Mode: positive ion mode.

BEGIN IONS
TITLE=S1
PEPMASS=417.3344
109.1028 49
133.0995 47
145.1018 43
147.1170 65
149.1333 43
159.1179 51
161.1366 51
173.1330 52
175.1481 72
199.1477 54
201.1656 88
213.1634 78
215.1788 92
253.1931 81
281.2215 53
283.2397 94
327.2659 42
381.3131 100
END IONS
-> Composition C27H45O3+; not identified further. Likely class: Steroids and steroid derivatives. This scan alone may not settle the call. Confidence 0.98. RT = 5.9 min.
Assigned peaks: m/z 133.0995 C10H13+; m/z 145.1018 C11H13+; m/z 147.1170 C11H15+; m/z 149.1333 C11H17+; m/z 159.1179 C12H15+; m/z 173.1330 C13H17+; m/z 175.1481 C13H19+; m/z 199.1477 C15H19+; m/z 213.1634 C16H21+; m/z 215.1788 C16H23+; m/z 283.2397 C21H31+ (C6H14O3 lost); m/z 327.2659 C23H35O+ (C4H10O2 lost); m/z 381.3131 C27H41O+ (2 H2O lost)

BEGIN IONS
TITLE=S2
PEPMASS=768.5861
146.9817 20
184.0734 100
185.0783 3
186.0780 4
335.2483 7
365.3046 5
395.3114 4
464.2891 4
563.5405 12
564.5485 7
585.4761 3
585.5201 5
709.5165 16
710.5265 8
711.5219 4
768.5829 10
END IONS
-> Tentatively the lipid PC O-36:4 (C44H82NO7P, [M+H]+). This scan alone may not settle the call. Confidence 0.67. RT = 7.6 min.
Assigned peaks: m/z 184.0734 C5H15NO4P+; m/z 365.3046 C23H41O3+; m/z 395.3114 C24H43O4+; m/z 563.5405 C37H71O3+; m/z 564.5485 C40H70N+; m/z 709.5165 C41H74O7P+ (C3H9N lost); m/z 768.5829 C44H83NO7P+ precursor

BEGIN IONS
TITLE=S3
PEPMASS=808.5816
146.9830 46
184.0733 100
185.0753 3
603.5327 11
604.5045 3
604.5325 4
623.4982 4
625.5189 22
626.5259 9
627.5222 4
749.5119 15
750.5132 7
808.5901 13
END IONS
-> Probably PC 38:5, C46H82NO8P, as [M+H]+. This scan alone may not settle the call. Confidence 0.75. RT = 7.3 min.
Assigned peaks: m/z 146.9830 C4H4O4P+; m/z 184.0733 C5H15NO4P+; m/z 603.5327 C39H71O4+; m/z 604.5325 C38H70NO4+; m/z 749.5119 C43H74O8P+ (C3H9N lost); m/z 808.5901 C46H83NO8P+ precursor

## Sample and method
Source given for the study: animalia
Acquired on: maXis
Preparation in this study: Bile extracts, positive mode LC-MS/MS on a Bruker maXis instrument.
Method: positive mode LC-MS/MS, maXis
Material: bile
Project: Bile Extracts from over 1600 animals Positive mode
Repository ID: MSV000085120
